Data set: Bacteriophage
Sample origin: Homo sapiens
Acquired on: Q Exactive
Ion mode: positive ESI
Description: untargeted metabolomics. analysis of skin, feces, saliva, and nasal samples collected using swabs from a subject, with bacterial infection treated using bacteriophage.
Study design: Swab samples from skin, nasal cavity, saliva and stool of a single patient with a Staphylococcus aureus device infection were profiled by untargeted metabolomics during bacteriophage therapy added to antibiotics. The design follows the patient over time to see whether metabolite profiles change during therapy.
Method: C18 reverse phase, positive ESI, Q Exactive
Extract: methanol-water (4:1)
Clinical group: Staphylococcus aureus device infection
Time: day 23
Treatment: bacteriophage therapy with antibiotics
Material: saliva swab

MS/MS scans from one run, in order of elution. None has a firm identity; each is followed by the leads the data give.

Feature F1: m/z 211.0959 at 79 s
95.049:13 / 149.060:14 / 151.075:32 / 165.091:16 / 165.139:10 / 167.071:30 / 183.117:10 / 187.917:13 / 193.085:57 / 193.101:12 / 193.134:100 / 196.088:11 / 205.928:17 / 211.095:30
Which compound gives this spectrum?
Tentative composition C11H15O4+. This scan alone may not settle the call.

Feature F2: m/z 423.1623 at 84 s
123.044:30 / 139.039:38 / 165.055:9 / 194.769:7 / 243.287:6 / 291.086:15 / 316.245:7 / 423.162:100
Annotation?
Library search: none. No formula scored well. Low-mass fragments fit 139.039 C7H7O3+, 123.044 C7H7O2+.

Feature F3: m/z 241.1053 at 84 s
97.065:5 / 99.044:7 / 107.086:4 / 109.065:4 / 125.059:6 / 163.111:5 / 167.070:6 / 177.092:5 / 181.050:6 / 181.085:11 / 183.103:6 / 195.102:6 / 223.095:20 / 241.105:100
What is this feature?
Tentative composition C10H18NaO5+. This scan alone may not settle the call. Confidence 0.69.
Fragment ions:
m/z 241.105 precursor
m/z 223.095 C10H16NaO4+
m/z 167.070 C9H11O3+
m/z 125.059 C7H9O2+
m/z 109.065 C7H9O+
m/z 107.086 C8H11+
m/z 99.044 C5H7O2+
m/z 97.065 C6H9O+

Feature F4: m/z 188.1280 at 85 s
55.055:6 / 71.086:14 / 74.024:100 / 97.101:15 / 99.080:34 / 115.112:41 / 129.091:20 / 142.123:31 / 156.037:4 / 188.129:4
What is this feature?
Tentatively 2-amino-4-oxononanoic acid, CCCCCC(=O)CC(N)C(=O)O (C9H17NO3, [M+H]+). Class: Carboxylic acids and derivatives. Confidence 0.68.
Fragment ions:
m/z 188.129 precursor
m/z 142.123 C8H16NO+
m/z 129.091 C7H13O2+
m/z 115.112 C7H15O+
m/z 99.080 C6H11O+
m/z 97.101 C7H13+
m/z 74.024 C2H4NO2+
m/z 71.086 C5H11+
m/z 55.055 C4H7+
Ranked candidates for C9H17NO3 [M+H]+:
0.68 2-amino-4-oxononanoic acid, CCCCCC(=O)CC(N)C(=O)O
0.32 none of these

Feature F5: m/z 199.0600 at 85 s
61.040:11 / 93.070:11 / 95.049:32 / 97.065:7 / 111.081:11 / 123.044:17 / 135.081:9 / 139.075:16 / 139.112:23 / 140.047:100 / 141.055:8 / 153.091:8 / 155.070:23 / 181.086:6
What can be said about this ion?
Tentatively Syringic acid, COc1cc(C(=O)O)cc(OC)c1O or a related isomer (C9H10O5, [M+H]+). Class: Benzene and substituted derivatives. This scan alone may not settle the call. Confidence 0.50.
Fragment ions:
m/z 155.070 C8H11O3+
m/z 141.055 C7H9O3+
m/z 140.047 C7H8O3+•
m/z 123.044 C7H7O2+
m/z 111.081 C7H11O+
m/z 97.065 C6H9O+
m/z 95.049 C6H7O+
m/z 93.070 C7H9+
Ranked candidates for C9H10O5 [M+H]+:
0.40 Syringic acid, COc1cc(C(=O)O)cc(OC)c1O
0.10 3-Hydroxy-4,5-dimethoxybenzoic acid, COc1cc(C(=O)O)cc(O)c1OC
0.50 none of these

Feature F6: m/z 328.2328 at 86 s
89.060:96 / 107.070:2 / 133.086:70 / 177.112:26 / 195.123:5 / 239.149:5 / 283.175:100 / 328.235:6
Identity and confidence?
Tentatively CCOCCOCCOCCOCCOCCOCCO (C14H30O7, [M+NH4]+). Class: Organooxygen compounds. Confidence 0.63.
Fragment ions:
m/z 328.235 precursor
m/z 283.175 C12H27O7+
m/z 239.149 C10H23O6+
m/z 195.123 C8H19O5+
m/z 177.112 C8H17O4+
m/z 133.086 C6H13O3+
m/z 89.060 C4H9O2+
Ranked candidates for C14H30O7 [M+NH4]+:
0.63 CCOCCOCCOCCOCCOCCOCCO
0.37 none of these

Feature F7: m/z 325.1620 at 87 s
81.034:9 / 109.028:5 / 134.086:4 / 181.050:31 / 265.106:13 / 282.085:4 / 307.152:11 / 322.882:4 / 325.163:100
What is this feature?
Ion formula C15H26NaO6+; adduct and structure open. This scan alone may not settle the call.

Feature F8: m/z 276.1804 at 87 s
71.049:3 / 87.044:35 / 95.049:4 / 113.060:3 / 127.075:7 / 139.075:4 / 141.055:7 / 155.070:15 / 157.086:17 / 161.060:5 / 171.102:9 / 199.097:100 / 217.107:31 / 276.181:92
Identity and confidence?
C13H26NO5+; most likely C13H26NO5 as [M]+. No structure assigned. Confidence 0.70.
Fragment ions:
m/z 276.181 precursor
m/z 217.107 C10H17O5+
m/z 199.097 C10H15O4+
m/z 171.102 C9H15O3+
m/z 157.086 C8H13O3+
m/z 141.055 C7H9O3+
m/z 139.075 C8H11O2+
m/z 127.075 C7H11O2+
m/z 87.044 C4H7O2+
Ranked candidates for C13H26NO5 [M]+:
0.13 C[N+](C)(C)CCOC(=O)CC(O)CCCCC(=O)O (in silico)
0.87 none of these

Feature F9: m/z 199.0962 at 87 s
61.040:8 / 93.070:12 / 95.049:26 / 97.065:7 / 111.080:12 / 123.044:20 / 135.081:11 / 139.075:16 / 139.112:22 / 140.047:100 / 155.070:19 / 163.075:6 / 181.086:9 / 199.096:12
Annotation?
Tentative composition C10H15O4+. This scan alone may not settle the call. Confidence 0.76.
Fragment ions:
m/z 199.096 precursor
m/z 181.086 C10H13O3+
m/z 163.075 C10H11O2+
m/z 155.070 C8H11O3+
m/z 140.047 C7H8O3+•
m/z 139.075 C8H11O2+
m/z 135.081 C9H11O+
m/z 123.044 C7H7O2+
m/z 111.080 C7H11O+
m/z 97.065 C6H9O+
m/z 95.049 C6H7O+
m/z 93.070 C7H9+

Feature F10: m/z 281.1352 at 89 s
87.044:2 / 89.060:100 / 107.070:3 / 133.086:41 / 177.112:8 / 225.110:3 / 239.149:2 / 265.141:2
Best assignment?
Tentative composition C13H22NaO5+. This ion alone may not settle the call. Confidence 0.79.
Fragment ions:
m/z 177.112 C8H17O4+
m/z 133.086 C6H13O3+
m/z 89.060 C4H9O2+

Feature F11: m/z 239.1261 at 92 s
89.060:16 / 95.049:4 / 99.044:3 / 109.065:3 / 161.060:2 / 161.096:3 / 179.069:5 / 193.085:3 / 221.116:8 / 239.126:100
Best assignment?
Tentative composition C11H20NaO4+. Confidence 0.57.
Fragment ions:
m/z 239.126 precursor
m/z 161.096 C11H13O+
m/z 109.065 C7H9O+
m/z 99.044 C5H7O2+
m/z 95.049 C6H7O+
m/z 89.060 C4H9O2+

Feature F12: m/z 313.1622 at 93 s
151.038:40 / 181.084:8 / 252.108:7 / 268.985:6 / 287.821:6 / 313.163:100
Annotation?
Tentative composition C14H26NaO6+. Confidence 0.81.
Fragment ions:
m/z 313.163 precursor
m/z 181.084 C8H14NaO3+
m/z 151.038 C8H7O3+

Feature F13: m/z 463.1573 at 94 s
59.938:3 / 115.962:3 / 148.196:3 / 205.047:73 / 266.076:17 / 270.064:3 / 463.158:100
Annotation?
Tentative composition C21H28NaO10+. Confidence 0.76.
Fragment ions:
m/z 463.158 precursor
m/z 266.076 C11H15NaO6+•
m/z 205.047 C9H10NaO4+

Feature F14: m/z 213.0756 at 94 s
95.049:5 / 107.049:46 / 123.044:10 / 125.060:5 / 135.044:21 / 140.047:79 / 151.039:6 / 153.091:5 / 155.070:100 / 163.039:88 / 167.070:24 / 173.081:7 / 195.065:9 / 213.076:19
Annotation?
Likely Danielone, COc1cc(C(=O)CO)cc(OC)c1O (C10H12O5, [M+H]+). Class: Organooxygen compounds. Confidence 0.75.
Fragment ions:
m/z 213.076 precursor
m/z 195.065 C10H11O4+
m/z 167.070 C9H11O3+
m/z 163.039 C9H7O3+
m/z 155.070 C8H11O3+ (*c1cc(OC)c(O)c(OC)c1)
m/z 151.039 C8H7O3+
m/z 140.047 C7H8O3+•
m/z 135.044 C8H7O2+ methylenedioxybenzyl or methoxybenzoyl
m/z 125.060 C7H9O2+
m/z 123.044 C7H7O2+
m/z 107.049 C7H7O+
m/z 95.049 C6H7O+
Ranked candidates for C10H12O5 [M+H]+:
0.75 Danielone, COc1cc(C(=O)CO)cc(OC)c1O
0.25 none of these

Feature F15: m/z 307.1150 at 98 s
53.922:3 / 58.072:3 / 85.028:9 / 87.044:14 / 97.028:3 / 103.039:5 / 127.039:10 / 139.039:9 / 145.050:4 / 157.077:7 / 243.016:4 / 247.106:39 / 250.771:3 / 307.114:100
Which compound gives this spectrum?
Tentative composition C14H20NaO6+. This scan alone may not settle the call. Confidence 0.68.
Fragment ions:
m/z 307.114 precursor
m/z 145.050 C6H9O4+
m/z 139.039 C7H7O3+
m/z 127.039 C6H7O3+
m/z 103.039 C4H7O3+
m/z 97.028 C5H5O2+
m/z 87.044 C4H7O2+
m/z 85.028 C4H5O2+

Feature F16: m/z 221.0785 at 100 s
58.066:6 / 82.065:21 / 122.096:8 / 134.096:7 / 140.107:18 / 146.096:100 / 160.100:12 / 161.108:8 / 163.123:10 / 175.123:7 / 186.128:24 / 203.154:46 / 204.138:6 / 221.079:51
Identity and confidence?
Ion formula C10H14NaO4+; adduct and structure open. This ion alone may not settle the call. Much of the strong signal is not assigned to this ion.

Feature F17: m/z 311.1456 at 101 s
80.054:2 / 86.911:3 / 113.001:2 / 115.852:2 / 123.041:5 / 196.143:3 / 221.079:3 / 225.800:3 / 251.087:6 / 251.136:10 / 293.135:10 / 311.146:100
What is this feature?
Tentative composition C14H24NaO6+. This scan alone may not settle the call.

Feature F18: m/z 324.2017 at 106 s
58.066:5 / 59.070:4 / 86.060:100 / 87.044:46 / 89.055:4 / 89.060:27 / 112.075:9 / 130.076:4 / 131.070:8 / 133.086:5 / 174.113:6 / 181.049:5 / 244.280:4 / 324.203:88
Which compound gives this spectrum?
Tentative composition C14H30NO7+. Confidence 0.70.
Fragment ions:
m/z 324.203 precursor
m/z 174.113 C8H16NO3+
m/z 133.086 C6H13O3+
m/z 131.070 C6H11O3+
m/z 112.075 C6H10NO+
m/z 89.060 C4H9O2+
m/z 87.044 C4H7O2+
m/z 86.060 C4H8NO+
m/z 58.066 C3H8N+
Ranked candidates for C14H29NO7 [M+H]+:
0.21 CC(=O)NCCOCCOCCOCCOCCOCCO
0.07 NCCCC(=O)OCCOCCOCCOCCOCCO (in silico)
0.04 CC(=O)OCCOCCOCCOCCOCCOCCN
0.68 none of these

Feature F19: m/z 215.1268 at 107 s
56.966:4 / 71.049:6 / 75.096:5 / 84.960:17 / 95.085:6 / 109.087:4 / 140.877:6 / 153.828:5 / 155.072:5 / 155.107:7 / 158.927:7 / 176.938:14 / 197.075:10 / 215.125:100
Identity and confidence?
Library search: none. No formula scored well. Precursor loses C2H4O2 to 155.107. Low-mass fragments fit 155.107 C9H15O2+, 95.085 C7H11+, 71.049 C4H7O+.

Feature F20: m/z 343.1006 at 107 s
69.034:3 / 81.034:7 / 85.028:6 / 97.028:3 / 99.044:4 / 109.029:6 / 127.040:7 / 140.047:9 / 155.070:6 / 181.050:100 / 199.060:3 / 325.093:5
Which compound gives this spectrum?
Tentatively COc1cc(C(=O)OCC2OC(O)C(O)C(O)C2O)cc(OC)c1O or a related isomer (C15H20O10, [M+H-H2O]+). Class: Tannins. Confidence 0.55.
Fragment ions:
m/z 325.093 C15H17O8+
m/z 181.050 C9H9O4+
m/z 155.070 C8H11O3+
m/z 127.040 C6H7O3+
m/z 109.029 C6H5O2+
m/z 85.028 C4H5O2+
m/z 81.034 C5H5O+
Ranked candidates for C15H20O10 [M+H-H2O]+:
0.55 COc1cc(C(=O)OCC2OC(O)C(O)C(O)C2O)cc(OC)c1O
0.04 Benzoic acid + 1O, 2MeO, O-Hex, COc1cc(C(=O)OC2OC(CO)C(O)C(O)C2O)cc(OC)c1O
0.41 none of these

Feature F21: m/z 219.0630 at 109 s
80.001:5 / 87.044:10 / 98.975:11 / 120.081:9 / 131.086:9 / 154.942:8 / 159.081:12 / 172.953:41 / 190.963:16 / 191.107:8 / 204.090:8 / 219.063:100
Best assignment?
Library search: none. No formula scored well. Low-mass fragments fit 87.044 C4H7O2+.

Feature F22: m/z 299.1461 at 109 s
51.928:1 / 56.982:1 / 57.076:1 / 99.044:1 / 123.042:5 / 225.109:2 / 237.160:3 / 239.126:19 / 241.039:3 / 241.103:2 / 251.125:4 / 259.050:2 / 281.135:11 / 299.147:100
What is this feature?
C13H24NaO6+; most likely C13H24O6 as [M+Na]+. No structure assigned. This scan alone may not settle the call. Confidence 0.84.
Fragment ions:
m/z 299.147 precursor
m/z 281.135 C13H22NaO5+
m/z 251.125 C12H20NaO4+
m/z 239.126 C11H20NaO4+
m/z 123.042 C5H8NaO2+
m/z 99.044 C5H7O2+

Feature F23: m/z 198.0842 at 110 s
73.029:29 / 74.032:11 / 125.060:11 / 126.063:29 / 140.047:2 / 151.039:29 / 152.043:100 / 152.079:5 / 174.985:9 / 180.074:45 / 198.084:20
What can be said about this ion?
Ion formula C10H13O4+; adduct and structure open. What was isolated is the M+1 isotope of that ion.

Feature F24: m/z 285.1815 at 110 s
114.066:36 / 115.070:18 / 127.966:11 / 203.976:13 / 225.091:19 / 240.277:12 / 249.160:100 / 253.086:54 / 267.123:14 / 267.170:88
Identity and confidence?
Ion formula C14H25N2O4+; adduct and structure open. This scan alone may not settle the call. Confidence 0.93.
Fragment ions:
m/z 267.170 C14H23N2O3+
m/z 249.160 C14H21N2O2+

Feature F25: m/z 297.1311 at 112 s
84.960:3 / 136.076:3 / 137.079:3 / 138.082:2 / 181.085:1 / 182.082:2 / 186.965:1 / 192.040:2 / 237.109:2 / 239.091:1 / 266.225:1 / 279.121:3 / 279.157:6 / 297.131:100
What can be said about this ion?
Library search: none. No formula scored well. Precursor loses H2O to 279.121, C2H4O2 to 237.109. Low-mass fragments fit 136.076 C8H10NO+.

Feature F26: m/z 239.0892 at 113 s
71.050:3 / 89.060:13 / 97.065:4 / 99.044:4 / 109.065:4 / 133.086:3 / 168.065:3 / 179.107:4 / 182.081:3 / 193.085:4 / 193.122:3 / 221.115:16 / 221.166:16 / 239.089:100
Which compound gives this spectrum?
C10H16NaO5+; most likely C10H16O5 as [M+Na]+. No structure assigned. This scan alone may not settle the call. Confidence 0.87.
Fragment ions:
m/z 239.089 precursor
m/z 133.086 C6H13O3+
m/z 109.065 C7H9O+
m/z 99.044 C5H7O2+
m/z 97.065 C6H9O+
m/z 89.060 C4H9O2+
m/z 71.050 C4H7O+

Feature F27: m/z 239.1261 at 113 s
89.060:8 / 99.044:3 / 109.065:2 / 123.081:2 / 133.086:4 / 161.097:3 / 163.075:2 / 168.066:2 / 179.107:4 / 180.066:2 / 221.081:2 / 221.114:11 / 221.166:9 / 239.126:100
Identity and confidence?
Tentative composition C11H20NaO4+. Confidence 0.61.
Fragment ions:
m/z 239.126 precursor
m/z 221.114 C11H18NaO3+
m/z 179.107 C11H15O2+
m/z 161.097 C11H13O+
m/z 133.086 C6H13O3+
m/z 123.081 C8H11O+
m/z 109.065 C7H9O+
m/z 99.044 C5H7O2+
m/z 89.060 C4H9O2+

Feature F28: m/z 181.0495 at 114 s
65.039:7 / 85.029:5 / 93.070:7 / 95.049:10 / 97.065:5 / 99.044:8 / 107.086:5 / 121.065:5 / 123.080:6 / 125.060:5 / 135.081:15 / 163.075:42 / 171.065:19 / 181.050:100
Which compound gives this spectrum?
Ion formula C9H9O4+; adduct and structure open. Possibly formed in the source.

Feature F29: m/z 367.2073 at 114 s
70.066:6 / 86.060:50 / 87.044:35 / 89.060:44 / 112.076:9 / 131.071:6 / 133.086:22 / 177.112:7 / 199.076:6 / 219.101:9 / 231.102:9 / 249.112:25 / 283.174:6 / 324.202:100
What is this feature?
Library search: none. Candidate ion formulas, none certain: C15H31N2O8+ (84% of fragment height). Precursor loses HNCO to 324.202. Low-mass fragments fit 133.086 C6H13O3+, 131.071 C6H11O3+, 112.076 C6H10NO+, 89.060 C4H9O2+, 87.044 C4H7O2+, 86.060 C4H8NO+, 70.066 C4H8N+.
